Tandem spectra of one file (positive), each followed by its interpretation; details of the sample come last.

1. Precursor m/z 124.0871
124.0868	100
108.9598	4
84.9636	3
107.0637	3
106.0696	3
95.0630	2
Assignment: Likely formula C6H9N3 ([M+H]+, ion C6H10N3+). Eluted at 5.7 min.

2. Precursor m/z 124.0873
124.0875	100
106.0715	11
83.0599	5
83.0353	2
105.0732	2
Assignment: Composition C6H10N3+; not identified further. This scan alone may not settle the call. Eluted at 5.9 min.

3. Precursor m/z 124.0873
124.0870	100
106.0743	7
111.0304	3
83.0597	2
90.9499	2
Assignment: Composition C6H10N3+; not identified further. This scan alone may not settle the call. Eluted at 5.9 min.

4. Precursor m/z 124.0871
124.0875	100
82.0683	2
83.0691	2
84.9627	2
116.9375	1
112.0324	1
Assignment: Likely formula C6H9N3 ([M+H]+, ion C6H10N3+). Eluted at 5.9 min.

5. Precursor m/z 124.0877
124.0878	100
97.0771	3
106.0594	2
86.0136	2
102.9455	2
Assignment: Mass differences fit HCN to 97.0771. Best ion formula, uncertain: C6H10N3+. This scan alone may not settle the call. Eluted at 6.0 min.

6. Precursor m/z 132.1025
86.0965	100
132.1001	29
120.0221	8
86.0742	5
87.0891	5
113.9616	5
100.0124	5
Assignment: Mass differences fit CH2O2 to 86.0965. [M+H]+ of C6H13NO2; a weak lead is Leucine, CC(C)CC(N)C(=O)O or something close to it. Likely class: Carboxylic acids and derivatives. This scan alone may not settle the call. Eluted at 6.0 min.
Chance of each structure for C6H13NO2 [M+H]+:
Leucine, CC(C)CC(N)C(=O)O 0.56
Isoleucine, CCC(C)C(N)C(=O)O 0.08
not listed 0.36

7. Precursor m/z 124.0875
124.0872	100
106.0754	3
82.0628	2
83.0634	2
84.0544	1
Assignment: Composition C6H10N3+; not identified further. Eluted at 6.0 min.

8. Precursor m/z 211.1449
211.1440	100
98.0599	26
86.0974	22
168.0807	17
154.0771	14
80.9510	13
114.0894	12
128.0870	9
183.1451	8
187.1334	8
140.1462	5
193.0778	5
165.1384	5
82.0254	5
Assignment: Mass differences fit CH2O2 to 165.1384. Fragments: 165.1384 C10H17N2+, 98.0599 C5H8NO+, 86.0974 C5H12N+. [M+H]+ of C11H18N2O2; a weak lead is Cyclo(proline-leucine), CC(C)CC1NC(=O)C2CCCN2C1=O or something close to it. Eluted at 6.0 min.

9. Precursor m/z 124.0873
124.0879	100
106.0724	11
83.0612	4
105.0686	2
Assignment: Composition C6H10N3+; not identified further. This scan alone may not settle the call. Eluted at 6.0 min.

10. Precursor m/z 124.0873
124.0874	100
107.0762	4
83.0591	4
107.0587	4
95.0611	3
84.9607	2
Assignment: Composition C6H10N3+; not identified further. Eluted at 6.0 min.

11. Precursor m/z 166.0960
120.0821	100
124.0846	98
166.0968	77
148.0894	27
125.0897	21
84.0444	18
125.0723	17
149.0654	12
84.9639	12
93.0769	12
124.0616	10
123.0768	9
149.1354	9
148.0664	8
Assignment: Mass differences fit C2H2O to 124.0846. Fragments with one fitting formula: 84.0444 C4H6NO+. Eluted at 6.2 min.

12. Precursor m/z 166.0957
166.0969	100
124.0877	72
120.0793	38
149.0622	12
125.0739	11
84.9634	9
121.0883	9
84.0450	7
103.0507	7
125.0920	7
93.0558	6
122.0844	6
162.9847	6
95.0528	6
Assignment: Fragments with one fitting formula: 93.0558 C3H9O3+, 84.0450 C4H6NO+. Eluted at 6.2 min.

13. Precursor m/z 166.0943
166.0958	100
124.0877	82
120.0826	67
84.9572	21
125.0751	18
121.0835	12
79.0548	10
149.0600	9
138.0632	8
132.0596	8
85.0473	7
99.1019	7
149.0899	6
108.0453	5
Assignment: Unassigned. Eluted at 6.2 min.

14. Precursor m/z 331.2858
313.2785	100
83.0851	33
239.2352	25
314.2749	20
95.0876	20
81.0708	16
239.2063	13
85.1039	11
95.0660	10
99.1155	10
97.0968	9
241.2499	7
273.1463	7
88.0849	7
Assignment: Assigned ions: 83.0851 C6H11+, 81.0708 C6H9+. Likely formula C19H38O4 ([M+H]+, ion C19H39O4+). Eluted at 6.4 min.

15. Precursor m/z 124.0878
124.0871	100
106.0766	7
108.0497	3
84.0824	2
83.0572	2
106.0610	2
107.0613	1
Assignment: Mass differences fit NH3 to 107.0613. Composition C6H10N3+; not identified further. This scan alone may not settle the call. Eluted at 6.5 min.

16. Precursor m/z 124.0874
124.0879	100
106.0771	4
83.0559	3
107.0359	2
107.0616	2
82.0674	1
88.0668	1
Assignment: Mass differences fit NH3 to 107.0616. Likely formula C6H9N3 ([M+H]+, ion C6H10N3+). Eluted at 6.5 min.

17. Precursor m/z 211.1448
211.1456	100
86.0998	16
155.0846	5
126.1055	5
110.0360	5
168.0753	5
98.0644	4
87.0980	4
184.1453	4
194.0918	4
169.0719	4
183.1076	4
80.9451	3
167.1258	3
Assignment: Likely formula C11H18N2O2 ([M+H]+, ion C11H19N2O2+). Eluted at 6.6 min.

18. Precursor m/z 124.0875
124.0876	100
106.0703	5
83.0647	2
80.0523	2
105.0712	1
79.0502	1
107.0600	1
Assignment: Mass differences fit NH3 to 107.0600. Composition C6H10N3+; not identified further. This scan alone may not settle the call. Eluted at 6.6 min.

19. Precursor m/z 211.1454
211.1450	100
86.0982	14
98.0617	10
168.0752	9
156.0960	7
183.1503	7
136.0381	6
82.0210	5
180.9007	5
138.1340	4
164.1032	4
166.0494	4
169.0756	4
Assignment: Mass differences fit CO to 183.1503. Likely formula C11H18N2O2 ([M+H]+, ion C11H19N2O2+). Eluted at 6.6 min.

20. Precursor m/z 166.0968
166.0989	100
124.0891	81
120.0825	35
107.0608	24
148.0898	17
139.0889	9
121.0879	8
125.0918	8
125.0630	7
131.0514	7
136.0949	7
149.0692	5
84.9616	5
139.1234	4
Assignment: Best ion formula, uncertain: C8H12N3O+. This scan alone may not settle the call. Eluted at 6.7 min.

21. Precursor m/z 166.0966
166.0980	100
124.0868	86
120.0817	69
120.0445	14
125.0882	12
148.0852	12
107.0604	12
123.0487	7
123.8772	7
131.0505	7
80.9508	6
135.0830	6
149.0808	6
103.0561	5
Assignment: Mass differences fit H2O to 148.0852, C2H2O to 124.0868. Best ion formula, uncertain: C8H12N3O+. The call may need more than this one scan. Eluted at 6.8 min.

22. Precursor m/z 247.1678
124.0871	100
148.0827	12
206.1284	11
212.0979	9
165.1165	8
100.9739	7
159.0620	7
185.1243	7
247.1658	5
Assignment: Best ion formula, uncertain: C12H19N6+. This scan alone may not settle the call. Eluted at 6.9 min.

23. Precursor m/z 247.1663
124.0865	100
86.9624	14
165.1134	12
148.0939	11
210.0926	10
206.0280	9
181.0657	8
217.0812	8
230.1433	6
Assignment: Composition C12H19N6+; not identified further. This scan alone may not settle the call. Eluted at 7.0 min.

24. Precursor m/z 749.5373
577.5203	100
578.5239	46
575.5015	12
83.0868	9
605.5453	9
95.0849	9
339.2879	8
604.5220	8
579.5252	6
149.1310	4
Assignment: Main product ions: 577.5203 C37H69O4+, 83.0868 C6H11+. Likely formula C40H77O10P ([M+H]+, ion C40H78O10P+). Likely class: Glycerophospholipids. Eluted at 7.0 min.

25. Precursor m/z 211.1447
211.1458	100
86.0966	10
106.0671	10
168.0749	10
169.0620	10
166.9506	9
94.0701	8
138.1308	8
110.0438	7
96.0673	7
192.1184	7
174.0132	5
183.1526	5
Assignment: Likely formula C11H18N2O2 ([M+H]+, ion C11H19N2O2+). Eluted at 7.1 min.

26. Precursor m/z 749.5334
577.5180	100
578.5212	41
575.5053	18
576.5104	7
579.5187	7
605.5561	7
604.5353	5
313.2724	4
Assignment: Assigned ions: 577.5180 C37H69O4+, 575.5053 C37H67O4+. Likely formula C40H77O10P ([M+H]+, ion C40H78O10P+). Likely class: Glycerophospholipids. Eluted at 7.1 min.

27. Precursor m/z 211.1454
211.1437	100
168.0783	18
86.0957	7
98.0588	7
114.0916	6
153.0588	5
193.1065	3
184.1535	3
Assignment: Composition C11H19N2O2+; not identified further. This scan alone may not settle the call. Eluted at 7.1 min.

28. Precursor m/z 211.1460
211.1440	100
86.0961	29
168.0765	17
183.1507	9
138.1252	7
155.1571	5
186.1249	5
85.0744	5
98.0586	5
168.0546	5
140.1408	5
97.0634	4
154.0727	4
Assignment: Mass differences fit CO to 183.1507. Composition C11H19N2O2+; not identified further. This scan alone may not settle the call. Eluted at 7.1 min.

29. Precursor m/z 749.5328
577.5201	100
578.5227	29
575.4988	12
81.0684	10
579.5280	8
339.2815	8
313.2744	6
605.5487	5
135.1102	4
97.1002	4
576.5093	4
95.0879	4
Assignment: Likely formula C40H77O10P ([M+H]+, ion C40H78O10P+). Likely class: Glycerophospholipids. Eluted at 7.1 min.

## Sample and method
Organism: Escherichia coli
Instrument: maXis 4G
Preparation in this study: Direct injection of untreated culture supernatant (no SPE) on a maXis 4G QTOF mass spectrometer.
Setting: American Gut bloom isolates
Extract: untreated, no SPE
Material: culture supernatant
Method: direct injection, maXis 4G
Title: AMG Bloom Attack untreated supernatant
Accession: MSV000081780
